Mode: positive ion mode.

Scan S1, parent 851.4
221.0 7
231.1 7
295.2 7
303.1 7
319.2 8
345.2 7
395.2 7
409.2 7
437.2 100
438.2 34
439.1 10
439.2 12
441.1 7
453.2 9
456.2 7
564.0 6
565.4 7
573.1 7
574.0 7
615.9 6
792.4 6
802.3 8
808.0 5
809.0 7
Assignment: Best ion formula, uncertain: C48H60NaO12+. This scan alone may not settle the call. It comes off at 255 s.

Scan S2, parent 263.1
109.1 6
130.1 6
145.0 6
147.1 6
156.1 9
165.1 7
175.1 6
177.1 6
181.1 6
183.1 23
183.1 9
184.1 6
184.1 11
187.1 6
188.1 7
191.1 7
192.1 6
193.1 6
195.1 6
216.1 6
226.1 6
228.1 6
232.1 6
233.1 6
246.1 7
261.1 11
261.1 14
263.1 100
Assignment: Best ion formula, uncertain: C15H19O4+. This scan alone may not settle the call. It comes off at 183 s.

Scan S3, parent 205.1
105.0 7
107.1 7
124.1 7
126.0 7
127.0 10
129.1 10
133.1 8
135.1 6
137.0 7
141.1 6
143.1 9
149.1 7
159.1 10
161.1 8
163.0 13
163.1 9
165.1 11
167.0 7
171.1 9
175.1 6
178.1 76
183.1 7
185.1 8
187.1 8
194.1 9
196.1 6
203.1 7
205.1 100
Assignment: The ion is C10H18N2NaO+. This scan alone may not settle the call. It comes off at 186 s.

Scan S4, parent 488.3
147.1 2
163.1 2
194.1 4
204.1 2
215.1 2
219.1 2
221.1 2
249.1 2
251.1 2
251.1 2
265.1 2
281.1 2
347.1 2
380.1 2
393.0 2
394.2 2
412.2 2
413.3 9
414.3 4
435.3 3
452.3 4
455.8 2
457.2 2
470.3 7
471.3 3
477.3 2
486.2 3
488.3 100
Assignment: Best ion formula, uncertain: C26H43NNaO6+. This scan alone may not settle the call. It comes off at 191 s.
Possible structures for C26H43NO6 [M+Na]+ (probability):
  glycocholic acid, CC(CCC(=O)NCC(=O)O)C1CCC2C3C(O)CC4CC(O)CCC4(C)C3CC(O)C12C, p=0.04
  CNC(=O)OC1CCC2(C)C(C1)CC(O)C1C2CC(O)C2(C)C(C(C)CCC(=O)O)CCC12, p=0.03
  CC(CCC(=O)O)C1CCC2C3C(O)CC4CC(OC(=O)CN)CCC4(C)C3CC(O)C12C, p=0.03
  something else, p=0.90

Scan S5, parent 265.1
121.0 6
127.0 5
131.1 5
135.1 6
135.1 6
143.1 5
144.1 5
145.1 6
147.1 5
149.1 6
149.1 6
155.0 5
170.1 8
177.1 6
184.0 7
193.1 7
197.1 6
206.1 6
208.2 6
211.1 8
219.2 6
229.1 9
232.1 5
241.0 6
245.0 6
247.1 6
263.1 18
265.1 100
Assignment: Best ion formula, uncertain: C15H21O4+. This scan alone may not settle the call. It comes off at 180 s.

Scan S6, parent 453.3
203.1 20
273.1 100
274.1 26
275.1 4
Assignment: Best ion formula, uncertain: C26H38NaO5+. This ion alone may not settle the call. It comes off at 207 s.

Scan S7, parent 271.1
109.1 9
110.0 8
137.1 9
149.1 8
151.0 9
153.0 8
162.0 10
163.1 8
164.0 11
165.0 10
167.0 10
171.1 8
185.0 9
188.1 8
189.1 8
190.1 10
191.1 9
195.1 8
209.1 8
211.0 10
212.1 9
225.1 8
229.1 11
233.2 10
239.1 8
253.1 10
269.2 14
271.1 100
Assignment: Best ion formula, uncertain: C15H20NaO3+. This ion alone may not settle the call. It comes off at 219 s.

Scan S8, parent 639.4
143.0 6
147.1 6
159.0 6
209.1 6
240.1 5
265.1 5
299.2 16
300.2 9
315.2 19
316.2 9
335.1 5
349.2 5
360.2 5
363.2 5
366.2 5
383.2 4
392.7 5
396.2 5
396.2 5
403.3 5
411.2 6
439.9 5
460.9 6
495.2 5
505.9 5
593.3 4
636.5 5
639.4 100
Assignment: Best ion formula, uncertain: C33H60NaO10+. This ion alone may not settle the call. It comes off at 397 s.

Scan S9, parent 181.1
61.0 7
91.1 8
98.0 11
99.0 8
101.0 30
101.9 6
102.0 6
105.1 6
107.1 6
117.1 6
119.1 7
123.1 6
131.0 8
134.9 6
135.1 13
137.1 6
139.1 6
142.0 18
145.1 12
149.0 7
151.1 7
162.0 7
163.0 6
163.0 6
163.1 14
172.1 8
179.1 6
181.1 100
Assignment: Best ion formula, uncertain: C11H17O2+. It comes off at 236 s.

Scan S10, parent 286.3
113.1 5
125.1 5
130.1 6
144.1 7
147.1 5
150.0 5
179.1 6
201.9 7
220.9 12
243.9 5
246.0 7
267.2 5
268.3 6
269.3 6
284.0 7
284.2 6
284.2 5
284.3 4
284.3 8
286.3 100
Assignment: Best ion formula, uncertain: C18H40NO+. This scan alone may not settle the call. It comes off at 419 s.

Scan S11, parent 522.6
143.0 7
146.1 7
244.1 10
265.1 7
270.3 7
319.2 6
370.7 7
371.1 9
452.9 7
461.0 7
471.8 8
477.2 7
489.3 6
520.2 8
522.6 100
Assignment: Best ion formula, uncertain: C36H76N+. This scan alone may not settle the call. It comes off at 525 s.

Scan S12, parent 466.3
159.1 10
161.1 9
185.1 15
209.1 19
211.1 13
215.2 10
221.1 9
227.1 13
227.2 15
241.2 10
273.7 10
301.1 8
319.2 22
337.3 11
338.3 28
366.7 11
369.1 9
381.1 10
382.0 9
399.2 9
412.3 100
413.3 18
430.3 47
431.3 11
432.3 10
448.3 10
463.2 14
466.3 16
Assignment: [M+H]+ of C26H43NO6; a weak lead is glycocholic acid, CC(CCC(=O)NCC(=O)O)C1CCC2C3C(O)CC4CC(O)CCC4(C)C3CC(O)C12C or something close to it. Class: Steroids and steroid derivatives. It comes off at 184 s.
Possible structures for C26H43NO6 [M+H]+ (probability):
  glycocholic acid, CC(CCC(=O)NCC(=O)O)C1CCC2C3C(O)CC4CC(O)CCC4(C)C3CC(O)C12C, p=0.11
  CC(CCC(=O)NCC(=O)O)C1CCC2C3(O)CCC4CC(O)CCC4(C)C3CC(O)C12C, p=0.04
  glycohyocholic acid, CC(CCC(=O)NCC(=O)O)C1CCC2C3C(O)C(O)C4CC(O)CCC4(C)C3CCC12C, p=0.04
  something else, p=0.81

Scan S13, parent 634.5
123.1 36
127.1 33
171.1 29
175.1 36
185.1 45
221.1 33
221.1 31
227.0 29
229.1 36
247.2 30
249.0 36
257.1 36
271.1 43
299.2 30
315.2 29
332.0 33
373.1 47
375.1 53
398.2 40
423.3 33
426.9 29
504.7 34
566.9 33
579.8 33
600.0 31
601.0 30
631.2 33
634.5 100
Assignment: Best ion formula, uncertain: C33H64NO10+. This scan alone may not settle the call. It comes off at 402 s.

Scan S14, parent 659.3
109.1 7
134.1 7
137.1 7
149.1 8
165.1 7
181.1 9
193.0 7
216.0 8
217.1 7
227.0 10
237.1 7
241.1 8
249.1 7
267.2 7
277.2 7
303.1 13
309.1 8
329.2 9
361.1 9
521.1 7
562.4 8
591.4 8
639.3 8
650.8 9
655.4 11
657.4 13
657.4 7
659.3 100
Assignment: Best ion formula, uncertain: C33H50NaO8P2+. This ion alone may not settle the call. It comes off at 525 s.

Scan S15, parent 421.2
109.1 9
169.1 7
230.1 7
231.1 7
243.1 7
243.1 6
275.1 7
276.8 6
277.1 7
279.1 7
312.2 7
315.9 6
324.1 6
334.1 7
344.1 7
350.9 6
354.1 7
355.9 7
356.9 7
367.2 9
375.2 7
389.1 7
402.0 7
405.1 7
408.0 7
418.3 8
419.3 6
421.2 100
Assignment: Best ion formula, uncertain: C18H39NaO7P+. This scan alone may not settle the call. It comes off at 370 s.

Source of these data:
Species: Cyanobacteria
Instrument: maXis
Preparation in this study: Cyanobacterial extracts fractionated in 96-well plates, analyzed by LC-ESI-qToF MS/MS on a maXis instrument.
Method: LC-ESI-qToF MS/MS, maXis
Project: Cyanobacteria
